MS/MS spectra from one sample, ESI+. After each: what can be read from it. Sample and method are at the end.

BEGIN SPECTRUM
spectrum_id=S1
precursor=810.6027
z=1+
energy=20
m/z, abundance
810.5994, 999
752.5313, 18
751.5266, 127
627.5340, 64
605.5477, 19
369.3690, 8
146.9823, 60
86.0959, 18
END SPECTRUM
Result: Probably PC 36:1, C44H86NO8P, as [M+Na]+. Another ion of the same compound would help confirm this. Retention 11.5 min.
Fragment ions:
  86.0959 C5H12N+
  146.9823 C2H5NaO4P+
  751.5266 C41H77NaO8P+ (C3H9N lost)
  810.5994 precursor

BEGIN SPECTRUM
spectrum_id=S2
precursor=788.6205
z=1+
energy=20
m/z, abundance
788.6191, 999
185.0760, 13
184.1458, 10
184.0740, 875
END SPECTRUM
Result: Ion C44H87NO8P+, likely [M+H]+ of C44H86NO8P; structure open. Class: Glycerophospholipids. Retention 11.5 min.
Fragment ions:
  184.0740 C5H15NO4P+
  788.6191 precursor

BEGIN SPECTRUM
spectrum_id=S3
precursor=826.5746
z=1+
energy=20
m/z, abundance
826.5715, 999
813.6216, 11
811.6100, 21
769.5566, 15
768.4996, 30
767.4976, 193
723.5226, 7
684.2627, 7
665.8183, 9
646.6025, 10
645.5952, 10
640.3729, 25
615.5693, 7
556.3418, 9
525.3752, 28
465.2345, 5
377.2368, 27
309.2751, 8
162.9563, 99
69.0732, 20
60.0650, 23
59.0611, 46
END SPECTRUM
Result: Probably PC 36:1, C44H86NO8P, as [M+K]+. Another ion of the same compound would help confirm this. Retention 11.6 min.
Fragment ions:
  162.9563 C2H5KO4P+
  640.3729 C32H60KNO7P+ (C12H26O lost)
  767.4976 C41H77KO8P+ (C3H9N lost)
  826.5715 precursor

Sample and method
Organism listed for the study: Mesocricetus auratus
Mass spectrometer: Agilent 6545 QTOF
Study design: Untargeted lipidomics of Syrian hamster brain across hibernation stages: torpor, arousal and euthermic control. The study uses iterative MS/MS to annotate brain lipids and re-identify a methylated lysophosphatidic acid that increases in torpor.
Run details: chromatography: Reversed phase; Agilent InfinityLab Poroshell 120 EC-C18 (100 x 3mm,2.7um); material: Brain
Project: Advanced Lipidomics Using UHPLC-ESI-QTOF-MS/MS Reveals Novel Lipids in Hibernating Syrian Hamsters
Repository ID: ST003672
